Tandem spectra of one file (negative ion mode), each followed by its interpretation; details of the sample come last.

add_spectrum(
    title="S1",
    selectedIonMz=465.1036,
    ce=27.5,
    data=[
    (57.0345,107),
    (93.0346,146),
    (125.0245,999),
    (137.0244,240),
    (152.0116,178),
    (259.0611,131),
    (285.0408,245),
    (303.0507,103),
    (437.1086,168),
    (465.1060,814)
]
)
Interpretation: Likely O=C1c2c(O)cc(O)cc2OC(c2ccc(O)c(OC3OC(CO)C(O)C(O)C3O)c2)C1O or a close isomer (C21H22O12, [M-H]-). Class: Flavonoids. Confidence 0.70.
Annotated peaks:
  57.0345 C3H5O-
  93.0346 C6H5O-
  125.0245 C6H5O3-
  137.0244 C7H5O3-
  152.0116 C7H4O4-•
  259.0611 C14H11O5-
  285.0408 C15H9O6- (C6H12O6 lost)
  303.0507 C15H11O7- (C6H10O5 lost)
  437.1086 C20H21O11- (CO lost)
  465.1060 C21H21O12- (precursor)

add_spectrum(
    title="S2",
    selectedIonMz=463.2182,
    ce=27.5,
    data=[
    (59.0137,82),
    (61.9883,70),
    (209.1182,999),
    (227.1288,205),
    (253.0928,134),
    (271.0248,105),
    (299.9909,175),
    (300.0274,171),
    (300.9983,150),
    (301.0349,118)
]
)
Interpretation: Likely formula C21H36O11 ([M-H]-, ion C21H35O11-). Confidence 0.81.
Annotated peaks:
  59.0137 C2H3O2-
  209.1182 C12H17O3-
  227.1288 C12H19O4-
  253.0928 C9H17O8-

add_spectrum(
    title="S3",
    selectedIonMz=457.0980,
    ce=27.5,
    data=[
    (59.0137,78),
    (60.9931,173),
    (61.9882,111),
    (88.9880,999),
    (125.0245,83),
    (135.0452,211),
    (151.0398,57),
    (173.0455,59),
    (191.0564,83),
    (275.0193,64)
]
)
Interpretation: Ion formula probably C19H21O13-. Confidence 0.82.
Annotated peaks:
  59.0137 C2H3O2-
  60.9931 CHO3-
  88.9880 C2HO4-
  125.0245 C6H5O3-
  135.0452 C8H7O2-
  151.0398 C8H7O3-
  173.0455 C7H9O5-
  191.0564 C7H11O6-
  275.0193 C13H7O7- (C6H14O6 lost)

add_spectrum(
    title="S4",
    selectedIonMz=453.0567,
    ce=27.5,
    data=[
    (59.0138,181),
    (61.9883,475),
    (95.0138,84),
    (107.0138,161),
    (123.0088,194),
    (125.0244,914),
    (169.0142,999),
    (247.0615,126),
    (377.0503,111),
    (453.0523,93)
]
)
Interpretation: Small ions: 125.0244 C6H5O3-, 95.0138 C5H3O2-, 59.0138 C2H3O2-.

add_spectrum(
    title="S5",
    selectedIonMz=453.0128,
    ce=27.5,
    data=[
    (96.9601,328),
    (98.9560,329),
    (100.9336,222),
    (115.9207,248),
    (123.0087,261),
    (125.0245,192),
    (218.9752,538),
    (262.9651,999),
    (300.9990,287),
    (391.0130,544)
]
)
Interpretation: Likely inorganic or metal-containing ion. Confidence 0.80.

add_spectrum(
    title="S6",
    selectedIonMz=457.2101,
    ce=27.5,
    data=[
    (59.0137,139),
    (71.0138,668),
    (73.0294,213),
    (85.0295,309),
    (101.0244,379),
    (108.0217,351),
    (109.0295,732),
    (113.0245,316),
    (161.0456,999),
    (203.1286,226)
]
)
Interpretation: Small ions: 161.0456 C6H9O5-, 113.0245 C5H5O3-, 109.0295 C6H5O2-, 101.0244 C4H5O3-, 85.0295 C4H5O2-, 73.0294 C3H5O2-, 71.0138 C3H3O2-, 59.0137 C2H3O2-. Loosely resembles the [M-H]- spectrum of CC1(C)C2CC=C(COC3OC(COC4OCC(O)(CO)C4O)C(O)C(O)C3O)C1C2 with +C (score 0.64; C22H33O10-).

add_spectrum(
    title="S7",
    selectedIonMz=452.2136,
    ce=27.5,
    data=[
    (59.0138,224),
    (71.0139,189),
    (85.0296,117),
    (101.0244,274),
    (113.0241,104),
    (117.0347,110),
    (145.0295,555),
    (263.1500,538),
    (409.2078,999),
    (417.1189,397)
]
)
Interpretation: Ion formula probably C19H34NO11-. Confidence 0.51.
Annotated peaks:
  59.0138 C2H3O2-
  71.0139 C3H3O2-
  85.0296 C4H5O2-
  101.0244 C4H5O3-
  113.0241 C5H5O3-
  117.0347 C8H5O-
  145.0295 C9H5O2-
  263.1500 C12H23O6- (C7H11NO5 lost)
  409.2078 C18H33O10- (HNCO lost)

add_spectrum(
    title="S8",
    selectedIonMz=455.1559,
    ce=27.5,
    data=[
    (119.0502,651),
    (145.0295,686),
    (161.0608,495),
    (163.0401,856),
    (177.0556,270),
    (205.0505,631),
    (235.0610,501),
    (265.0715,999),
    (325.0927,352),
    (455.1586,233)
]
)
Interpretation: Tentatively CC(CC(O)CC(=O)O)OC1OC(COC(=O)C=Cc2ccc(O)cc2)C(O)C(O)C1O or a related isomer (C21H28O11, [M-H]-). Confidence 0.50.
Annotated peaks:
  119.0502 C8H7O-
  145.0295 C9H5O2-
  161.0608 C10H9O2-
  163.0401 C9H7O3-
  177.0556 C10H9O3-
  205.0505 C11H9O4-
  235.0610 C12H11O5-
  265.0715 C13H13O6- (C8H14O5 lost)
  325.0927 C15H17O8- (C6H10O3 lost)
  455.1586 C21H27O11- (precursor)

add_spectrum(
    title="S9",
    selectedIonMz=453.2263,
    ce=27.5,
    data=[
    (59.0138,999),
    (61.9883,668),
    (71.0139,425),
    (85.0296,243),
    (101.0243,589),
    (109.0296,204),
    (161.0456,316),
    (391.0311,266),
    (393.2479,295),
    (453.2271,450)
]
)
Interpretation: Small ions: 161.0456 C6H9O5-, 109.0296 C6H5O2-, 101.0243 C4H5O3-, 85.0296 C4H5O2-, 71.0139 C3H3O2-, 59.0138 C2H3O2-.

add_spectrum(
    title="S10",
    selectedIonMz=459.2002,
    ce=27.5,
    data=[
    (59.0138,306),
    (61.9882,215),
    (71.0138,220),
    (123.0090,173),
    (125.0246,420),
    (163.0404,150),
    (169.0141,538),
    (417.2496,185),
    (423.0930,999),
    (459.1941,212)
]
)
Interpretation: Small ions: 125.0246 C6H5O3-, 71.0138 C3H3O2-, 59.0138 C2H3O2-.

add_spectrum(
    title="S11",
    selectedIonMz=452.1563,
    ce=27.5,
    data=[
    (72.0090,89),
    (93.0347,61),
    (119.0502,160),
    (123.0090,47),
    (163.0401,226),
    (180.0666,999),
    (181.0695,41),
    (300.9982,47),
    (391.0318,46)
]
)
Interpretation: Formula candidates: C21H26NO10-, score 0.88. The first would be C21H27NO10 as [M-H]-. Assuming C21H26NO10-: fragment formulas: 180.0666 C9H10NO3-, 163.0401 C9H7O3-, 119.0502 C8H7O-, 93.0347 C6H5O-, 72.0090 C2H2NO2-.

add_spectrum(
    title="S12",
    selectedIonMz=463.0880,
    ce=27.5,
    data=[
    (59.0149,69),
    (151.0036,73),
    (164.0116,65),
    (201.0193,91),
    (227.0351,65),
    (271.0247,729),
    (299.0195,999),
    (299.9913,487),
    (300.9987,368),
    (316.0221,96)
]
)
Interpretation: Likely Hyperoside, O=c1c(OC2OC(CO)C(O)C(O)C2O)c(-c2ccc(O)c(O)c2)oc2cc(O)cc(O)c12 or a close isomer (C21H20O12, [M-H]-). Class: Flavonoids. Confidence 0.73.
Annotated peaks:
  59.0149 C2H3O2-
  227.0351 C13H7O4-

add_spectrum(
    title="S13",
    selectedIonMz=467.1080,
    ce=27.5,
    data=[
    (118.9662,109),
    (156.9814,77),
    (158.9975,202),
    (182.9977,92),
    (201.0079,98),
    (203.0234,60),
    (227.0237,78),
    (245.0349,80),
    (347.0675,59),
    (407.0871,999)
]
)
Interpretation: Losses from the precursor: C2H4O2 to 407.0871.

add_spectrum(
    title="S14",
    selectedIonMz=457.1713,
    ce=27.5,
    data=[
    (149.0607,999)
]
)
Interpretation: Tentatively C=CCc1ccc(OC2OC(COC3OC(C)C(O)C(O)C3O)C(O)C(O)C2O)c(O)c1 or a related isomer (C21H30O11, [M-H]-). Class: Organooxygen compounds. Confidence 0.52.
Annotated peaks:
  149.0607 C9H9O2-
Possible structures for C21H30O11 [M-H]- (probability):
  C=CCc1ccc(OC2OC(COC3OC(C)C(O)C(O)C3O)C(O)C(O)C2O)c(O)c1 (0.21)
  C=CCc1ccc(O)c(OC2OC(COC3OC(C)C(O)C(O)C3O)C(O)C(O)C2O)c1 (0.06)
  other (0.73)

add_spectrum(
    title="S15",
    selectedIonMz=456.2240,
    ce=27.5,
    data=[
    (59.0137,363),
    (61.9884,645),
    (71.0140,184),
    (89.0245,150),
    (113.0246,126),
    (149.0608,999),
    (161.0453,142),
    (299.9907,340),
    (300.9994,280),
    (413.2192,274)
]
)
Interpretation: Ion formula probably C22H34NO9-. Confidence 0.61.
Annotated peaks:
  59.0137 C2H3O2-
  71.0140 C3H3O2-
  89.0245 C3H5O3-
  113.0246 C5H5O3-
  149.0608 C9H9O2-
  161.0453 C6H9O5-
  413.2192 C21H33O8- (HNCO lost)

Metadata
Species named by the depositors: Bergenia purpurascens
Acquired on: Q Exactive
Data set: Reference metabolome of Bergenia purpurascens, several tissues, redundant spectra removed
